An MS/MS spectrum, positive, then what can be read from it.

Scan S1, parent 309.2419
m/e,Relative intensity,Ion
278.219,0.22,
277.216,1.00,C18H29O2+
274.092,0.70,
179.143,0.24,C12H19O+
167.034,0.28,
151.111,0.26,C10H15O+
121.028,0.61,C7H5O2+
109.101,0.22,C8H13+
107.086,0.28,C8H11+
99.081,0.22,C6H11O+
95.086,0.44,C7H11+
95.049,0.38,C6H7O+
93.070,0.43,C7H9+
91.055,0.27,C7H7+
84.045,0.24,
81.070,0.57,C6H9+
81.034,0.38,C5H5O+
79.055,0.43,C6H7+
71.086,0.38,C5H11+
69.070,0.38,C5H9+
67.055,0.57,C5H7+
55.055,0.35,C4H7+
Call: C19H33O3+; most likely C19H32O3 as [M+H]+. No structure assigned. Class: Fatty Acyls. (p = 0.86). RT = 186 s

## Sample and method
Mass spectrometer: Q Exactive
Method: C8 column, positive mode, Q Exactive
Run type: pooled QC
Data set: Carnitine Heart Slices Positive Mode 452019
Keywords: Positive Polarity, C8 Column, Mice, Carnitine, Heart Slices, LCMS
